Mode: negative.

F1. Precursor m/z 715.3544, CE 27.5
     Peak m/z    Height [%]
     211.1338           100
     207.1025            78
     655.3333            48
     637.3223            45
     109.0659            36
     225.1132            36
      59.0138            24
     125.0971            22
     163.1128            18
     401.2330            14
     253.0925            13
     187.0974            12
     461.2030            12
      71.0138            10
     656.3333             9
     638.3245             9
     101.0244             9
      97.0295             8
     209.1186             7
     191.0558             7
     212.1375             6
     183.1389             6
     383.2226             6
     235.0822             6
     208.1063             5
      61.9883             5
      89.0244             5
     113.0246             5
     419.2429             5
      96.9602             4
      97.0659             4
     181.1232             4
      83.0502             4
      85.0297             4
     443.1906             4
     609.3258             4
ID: Neutral losses: C2H4O2 to 655.3333. By mass alone: 163.1128 C11H15O-, 125.0971 C8H13O-, 109.0659 C7H9O-, 71.0138 C3H3O2-, 59.0138 C2H3O2-.

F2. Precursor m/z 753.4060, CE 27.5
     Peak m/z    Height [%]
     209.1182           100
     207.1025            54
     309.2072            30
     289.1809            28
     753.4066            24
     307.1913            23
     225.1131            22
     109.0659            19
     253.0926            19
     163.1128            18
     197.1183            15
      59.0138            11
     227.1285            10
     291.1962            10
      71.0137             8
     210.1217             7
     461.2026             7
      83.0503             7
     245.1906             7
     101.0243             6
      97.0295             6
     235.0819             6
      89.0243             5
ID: Fragments: 209.1182 C12H17O3-, 207.1025 C12H15O3-. Ion C39H61O14-, likely [M-H]- of C39H62O14; structure open.

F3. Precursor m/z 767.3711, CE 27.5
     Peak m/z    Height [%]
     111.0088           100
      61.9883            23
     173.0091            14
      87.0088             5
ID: By mass alone: 111.0088 C5H3O3-, 87.0088 C3H3O3-.

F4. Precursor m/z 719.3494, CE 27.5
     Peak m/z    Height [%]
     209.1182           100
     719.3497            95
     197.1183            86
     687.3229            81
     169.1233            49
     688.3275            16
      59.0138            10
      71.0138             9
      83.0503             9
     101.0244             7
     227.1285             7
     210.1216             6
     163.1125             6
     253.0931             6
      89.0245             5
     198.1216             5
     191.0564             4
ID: Ion formula probably C34H55O16-.

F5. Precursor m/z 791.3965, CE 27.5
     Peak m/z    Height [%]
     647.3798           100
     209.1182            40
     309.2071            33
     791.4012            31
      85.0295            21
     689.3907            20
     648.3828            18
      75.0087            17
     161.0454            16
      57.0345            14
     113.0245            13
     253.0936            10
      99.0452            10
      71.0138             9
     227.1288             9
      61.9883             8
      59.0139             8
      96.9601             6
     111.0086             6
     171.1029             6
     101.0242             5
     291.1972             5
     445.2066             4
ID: By mass alone: 113.0245 C5H5O3-, 99.0452 C5H7O2-, 85.0295 C4H5O2-, 75.0087 C2H3O3-, 57.0345 C3H5O-.

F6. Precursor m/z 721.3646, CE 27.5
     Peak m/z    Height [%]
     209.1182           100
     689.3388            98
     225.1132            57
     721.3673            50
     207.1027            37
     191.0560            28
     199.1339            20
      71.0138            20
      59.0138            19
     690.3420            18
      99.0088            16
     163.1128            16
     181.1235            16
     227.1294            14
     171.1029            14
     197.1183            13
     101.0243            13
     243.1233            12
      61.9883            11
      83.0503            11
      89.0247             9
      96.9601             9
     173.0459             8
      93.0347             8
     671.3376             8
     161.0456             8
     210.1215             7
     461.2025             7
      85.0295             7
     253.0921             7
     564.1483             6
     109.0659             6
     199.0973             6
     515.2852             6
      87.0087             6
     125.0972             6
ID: Neutral losses: CH4O to 689.3388. Ion formula probably C34H57O16-.

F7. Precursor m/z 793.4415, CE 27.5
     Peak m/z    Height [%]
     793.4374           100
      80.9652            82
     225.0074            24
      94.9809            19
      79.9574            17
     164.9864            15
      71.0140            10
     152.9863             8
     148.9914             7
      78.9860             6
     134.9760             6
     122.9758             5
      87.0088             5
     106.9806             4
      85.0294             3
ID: By mass alone: 87.0088 C3H3O3-, 71.0140 C3H3O2-.

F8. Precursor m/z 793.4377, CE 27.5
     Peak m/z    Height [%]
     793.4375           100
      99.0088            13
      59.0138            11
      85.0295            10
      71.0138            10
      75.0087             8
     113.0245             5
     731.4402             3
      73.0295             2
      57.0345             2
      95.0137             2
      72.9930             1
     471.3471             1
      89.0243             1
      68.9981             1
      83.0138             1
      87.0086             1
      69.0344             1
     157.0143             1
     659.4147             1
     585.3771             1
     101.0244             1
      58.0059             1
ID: Fragments: 99.0088 C4H3O3-, 59.0138 C2H3O2-. Likely CC1(C)CCC2(C(=O)O)CCC3(C)C(=CCC4C5(C)CCC(OC6OC(C(=O)O)C(O)C(OC7OC(CO)C(O)C(O)C7O)C6O)C(C)(C)C5CCC43C)C2C1 or a close isomer (C42H66O14, [M-H]-). Class: Prenol lipids.

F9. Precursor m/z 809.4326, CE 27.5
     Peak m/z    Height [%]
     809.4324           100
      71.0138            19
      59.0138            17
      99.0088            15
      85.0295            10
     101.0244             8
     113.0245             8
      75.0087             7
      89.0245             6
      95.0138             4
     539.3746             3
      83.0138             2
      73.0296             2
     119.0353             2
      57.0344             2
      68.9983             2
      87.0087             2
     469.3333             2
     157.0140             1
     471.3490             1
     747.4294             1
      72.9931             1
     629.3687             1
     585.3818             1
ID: Fragment formulas: 99.0088 C4H3O3-, 85.0295 C4H5O2-, 71.0138 C3H3O2-, 59.0138 C2H3O2-. Tentatively CC1(C)CCC2(C(=O)O)CCC3(C)C(=CCC4C5(C)CCC(OC6OC(CO)C(O)C(O)C6OC6OC(C(=O)OO)C(O)C(O)C6O)C(C)(C)C5CCC43C)C2C1 or a related isomer (C42H66O15, [M-H]-).

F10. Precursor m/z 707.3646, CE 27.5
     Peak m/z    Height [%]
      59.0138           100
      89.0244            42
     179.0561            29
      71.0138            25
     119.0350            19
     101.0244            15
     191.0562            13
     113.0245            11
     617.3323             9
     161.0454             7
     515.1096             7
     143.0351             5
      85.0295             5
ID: Assigned ions: 179.0561 C6H11O6-, 89.0244 C3H5O3-, 71.0138 C3H3O2-, 59.0138 C2H3O2-. Ion formula probably C37H55O13-.

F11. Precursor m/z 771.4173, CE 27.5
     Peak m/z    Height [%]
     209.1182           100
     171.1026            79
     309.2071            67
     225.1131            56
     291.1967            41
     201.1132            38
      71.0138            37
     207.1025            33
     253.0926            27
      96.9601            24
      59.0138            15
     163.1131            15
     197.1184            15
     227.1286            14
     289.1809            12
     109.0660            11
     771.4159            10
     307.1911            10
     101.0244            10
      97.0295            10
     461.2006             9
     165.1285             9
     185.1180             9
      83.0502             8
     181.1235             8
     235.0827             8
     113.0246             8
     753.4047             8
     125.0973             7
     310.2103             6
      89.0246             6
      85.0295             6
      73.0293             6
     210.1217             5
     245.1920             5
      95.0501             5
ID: Peaks explained: 309.2071 C18H29O4-, 209.1182 C12H17O3-, 171.1026 C9H15O3-. Ion formula probably C39H63O15-.

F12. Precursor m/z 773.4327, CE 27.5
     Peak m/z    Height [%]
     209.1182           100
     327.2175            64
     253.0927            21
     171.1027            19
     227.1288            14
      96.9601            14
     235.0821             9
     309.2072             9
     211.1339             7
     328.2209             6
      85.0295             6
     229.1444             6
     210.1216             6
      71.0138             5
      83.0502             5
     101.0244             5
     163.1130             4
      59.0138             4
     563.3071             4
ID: Fragment formulas: 327.2175 C18H31O5-, 253.0927 C9H17O8-, 235.0821 C9H15O7-, 227.1288 C12H19O4-, 209.1182 C12H17O3-, 171.1027 C9H15O3-. Ion formula probably C39H65O15-.

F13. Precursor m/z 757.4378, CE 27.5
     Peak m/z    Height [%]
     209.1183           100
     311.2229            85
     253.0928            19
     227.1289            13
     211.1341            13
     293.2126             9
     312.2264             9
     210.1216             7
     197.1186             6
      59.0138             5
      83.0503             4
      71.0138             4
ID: Tentative formulas, best first: C39H65O14- (91% of fragment height). Assuming C39H65O14-: fragment formulas: 311.2229 C18H31O4-, 253.0928 C9H17O8-, 227.1289 C12H19O4-, 209.1183 C12H17O3-.

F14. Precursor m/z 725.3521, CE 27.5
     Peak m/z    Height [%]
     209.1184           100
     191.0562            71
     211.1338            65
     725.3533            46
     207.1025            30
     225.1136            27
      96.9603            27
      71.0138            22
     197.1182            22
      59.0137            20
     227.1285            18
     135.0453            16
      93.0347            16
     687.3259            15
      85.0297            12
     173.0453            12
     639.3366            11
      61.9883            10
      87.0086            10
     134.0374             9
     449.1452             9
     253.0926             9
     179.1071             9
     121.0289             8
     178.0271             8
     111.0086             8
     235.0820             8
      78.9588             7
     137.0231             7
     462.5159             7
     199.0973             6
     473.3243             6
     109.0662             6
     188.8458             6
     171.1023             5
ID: By mass alone: 93.0347 C6H5O-, 87.0086 C3H3O3-, 85.0297 C4H5O2-, 71.0138 C3H3O2-, 59.0137 C2H3O2-. Often a marker: 93.0347 (phenolate); isomers are possible.

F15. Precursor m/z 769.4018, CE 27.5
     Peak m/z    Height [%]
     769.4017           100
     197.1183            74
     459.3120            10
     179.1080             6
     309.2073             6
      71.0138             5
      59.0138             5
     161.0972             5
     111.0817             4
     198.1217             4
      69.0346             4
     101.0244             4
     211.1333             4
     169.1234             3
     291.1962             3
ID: By mass alone: 161.0972 C11H13O-, 111.0817 C7H11O-, 71.0138 C3H3O2-, 69.0346 C4H5O-, 59.0138 C2H3O2-.

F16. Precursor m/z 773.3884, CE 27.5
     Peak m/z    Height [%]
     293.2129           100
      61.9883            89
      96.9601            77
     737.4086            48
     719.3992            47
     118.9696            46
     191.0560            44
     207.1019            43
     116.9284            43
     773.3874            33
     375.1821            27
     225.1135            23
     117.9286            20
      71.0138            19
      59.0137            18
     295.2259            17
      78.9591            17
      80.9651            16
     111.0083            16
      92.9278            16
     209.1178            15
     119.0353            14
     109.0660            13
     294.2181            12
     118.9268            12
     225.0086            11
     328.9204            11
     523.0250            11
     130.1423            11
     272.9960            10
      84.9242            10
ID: By mass alone: 119.0353 C4H7O4-, 109.0660 C7H9O-, 71.0138 C3H3O2-, 59.0137 C2H3O2-.

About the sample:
Organism listed for the study: Gardenia jasminoides
Acquired on: Q Exactive
Data set: Reference metabolome of Gardenia jasminoides, several tissues, redundant spectra removed
